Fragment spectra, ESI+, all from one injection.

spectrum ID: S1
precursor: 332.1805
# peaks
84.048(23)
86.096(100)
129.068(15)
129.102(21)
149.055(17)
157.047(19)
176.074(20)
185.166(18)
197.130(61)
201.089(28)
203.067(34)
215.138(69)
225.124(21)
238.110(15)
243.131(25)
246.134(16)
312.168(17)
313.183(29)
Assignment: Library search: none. No confident formula. Neutral losses: C8H13NO5 to 129.102. Fragments with one fitting formula: 129.102 C6H13N2O+, 86.096 C5H12N+. tR 0.6 min.

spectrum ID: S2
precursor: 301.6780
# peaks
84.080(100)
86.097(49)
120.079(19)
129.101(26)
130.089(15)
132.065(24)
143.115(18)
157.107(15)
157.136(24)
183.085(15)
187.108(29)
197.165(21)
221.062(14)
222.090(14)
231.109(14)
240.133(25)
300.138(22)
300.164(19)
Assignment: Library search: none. No confident formula. Fragments with one fitting formula: 84.080 C5H10N+. tR 0.7 min.

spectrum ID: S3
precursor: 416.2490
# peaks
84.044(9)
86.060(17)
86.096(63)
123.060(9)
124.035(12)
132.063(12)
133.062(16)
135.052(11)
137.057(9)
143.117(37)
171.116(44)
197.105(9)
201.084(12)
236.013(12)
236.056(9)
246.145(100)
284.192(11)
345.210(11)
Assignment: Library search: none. No confident formula. Fragments with one fitting formula: 171.116 C13H15+, 86.096 C5H12N+, 86.060 C4H8NO+, 84.044 C4H6NO+. tR 0.9 min.

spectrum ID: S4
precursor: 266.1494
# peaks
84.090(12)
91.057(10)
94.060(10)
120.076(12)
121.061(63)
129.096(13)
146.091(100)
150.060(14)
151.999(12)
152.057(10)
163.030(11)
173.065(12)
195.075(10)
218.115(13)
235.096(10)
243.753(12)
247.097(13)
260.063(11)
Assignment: Ion formula probably C13H20N3O3+. Much of the strong signal is not assigned to this ion. tR 1.0 min.

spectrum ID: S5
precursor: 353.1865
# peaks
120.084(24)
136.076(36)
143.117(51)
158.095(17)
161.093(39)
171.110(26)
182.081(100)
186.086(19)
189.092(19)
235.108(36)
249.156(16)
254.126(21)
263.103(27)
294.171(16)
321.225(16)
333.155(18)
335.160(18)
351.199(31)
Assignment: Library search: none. No confident formula. Fragments with one fitting formula: 136.076 C8H10NO+. tR 1.1 min.

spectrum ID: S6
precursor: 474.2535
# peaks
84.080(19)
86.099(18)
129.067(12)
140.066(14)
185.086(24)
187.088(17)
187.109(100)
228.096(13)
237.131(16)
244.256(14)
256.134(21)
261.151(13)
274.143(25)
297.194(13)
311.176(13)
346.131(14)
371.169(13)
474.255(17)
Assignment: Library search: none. No confident formula. Fragments with one fitting formula: 84.080 C5H10N+. tR 1.1 min.

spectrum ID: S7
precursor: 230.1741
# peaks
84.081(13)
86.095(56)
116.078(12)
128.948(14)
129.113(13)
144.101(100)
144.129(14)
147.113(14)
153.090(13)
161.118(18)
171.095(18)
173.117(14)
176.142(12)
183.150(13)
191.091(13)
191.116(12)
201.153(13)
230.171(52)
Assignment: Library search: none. No confident formula. Neutral losses: 3 H2O to 176.142. Fragments with one fitting formula: 144.101 C7H14NO2+. tR 1.5 min.

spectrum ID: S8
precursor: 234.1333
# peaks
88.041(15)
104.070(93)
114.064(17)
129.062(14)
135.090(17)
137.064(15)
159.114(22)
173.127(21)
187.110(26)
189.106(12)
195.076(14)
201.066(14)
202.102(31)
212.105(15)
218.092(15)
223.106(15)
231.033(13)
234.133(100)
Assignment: [M+H]+ of C10H19NO5; best candidate, uncertain: Hopantenic acid, CC(C)(CO)C(O)C(=O)NCCCC(=O)O. tR 1.6 min.

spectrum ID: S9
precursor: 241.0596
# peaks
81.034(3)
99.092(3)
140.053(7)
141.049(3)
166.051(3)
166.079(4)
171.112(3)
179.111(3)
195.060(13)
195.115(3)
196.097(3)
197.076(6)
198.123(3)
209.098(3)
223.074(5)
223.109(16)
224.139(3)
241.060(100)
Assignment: Ion formula probably C13H9N2O3+. This scan alone may not settle the call. tR 1.8 min.

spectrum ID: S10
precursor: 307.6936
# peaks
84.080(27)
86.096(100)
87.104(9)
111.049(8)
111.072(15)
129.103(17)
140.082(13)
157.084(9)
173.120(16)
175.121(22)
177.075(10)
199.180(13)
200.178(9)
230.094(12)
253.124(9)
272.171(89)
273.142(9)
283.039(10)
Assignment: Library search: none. No confident formula. Fragments with one fitting formula: 86.096 C5H12N+, 84.080 C5H10N+. tR 2.1 min.

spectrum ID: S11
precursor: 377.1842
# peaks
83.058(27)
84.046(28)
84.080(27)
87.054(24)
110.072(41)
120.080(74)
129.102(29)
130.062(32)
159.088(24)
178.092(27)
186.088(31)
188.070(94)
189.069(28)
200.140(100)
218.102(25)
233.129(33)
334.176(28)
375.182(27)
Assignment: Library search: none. No confident formula. Fragments with one fitting formula: 129.102 C6H13N2O+, 120.080 C8H10N+, 84.080 C5H10N+. tR 2.2 min.

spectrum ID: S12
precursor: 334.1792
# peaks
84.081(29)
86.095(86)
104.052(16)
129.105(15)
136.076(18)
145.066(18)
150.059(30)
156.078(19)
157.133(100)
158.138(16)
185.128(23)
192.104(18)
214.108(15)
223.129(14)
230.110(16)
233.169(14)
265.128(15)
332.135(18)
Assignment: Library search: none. No confident formula. Fragments with one fitting formula: 157.133 C8H17N2O+. tR 2.2 min.

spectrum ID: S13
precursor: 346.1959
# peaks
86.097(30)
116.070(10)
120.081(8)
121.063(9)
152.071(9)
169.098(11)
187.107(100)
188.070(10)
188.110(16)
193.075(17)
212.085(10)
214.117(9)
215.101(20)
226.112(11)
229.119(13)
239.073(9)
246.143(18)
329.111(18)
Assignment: Composition C15H28N3O6+; not identified further. This scan alone may not settle the call. tR 2.2 min.

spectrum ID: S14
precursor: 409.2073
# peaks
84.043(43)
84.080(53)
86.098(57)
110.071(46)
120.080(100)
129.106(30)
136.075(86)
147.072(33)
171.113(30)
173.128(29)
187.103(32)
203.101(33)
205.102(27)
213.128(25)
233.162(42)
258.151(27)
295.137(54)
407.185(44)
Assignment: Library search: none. No confident formula. Fragments with one fitting formula: 171.113 C8H15N2O2+, 120.080 C8H10N+, 84.080 C5H10N+. tR 2.3 min.

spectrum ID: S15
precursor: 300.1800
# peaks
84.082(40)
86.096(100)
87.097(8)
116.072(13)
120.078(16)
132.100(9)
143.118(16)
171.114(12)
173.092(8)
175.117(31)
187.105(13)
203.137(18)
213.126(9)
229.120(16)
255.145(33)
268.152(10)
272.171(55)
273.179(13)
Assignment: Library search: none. No confident formula. Fragments with one fitting formula: 143.118 C7H15N2O+, 86.096 C5H12N+. tR 2.3 min.

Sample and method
Source: Homo sapiens
MS platform: maXis
Method: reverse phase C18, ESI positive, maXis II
Extract: methanol-water (1:1)
Material: feces
Clinical group: healthy
Study: twin study
Accession: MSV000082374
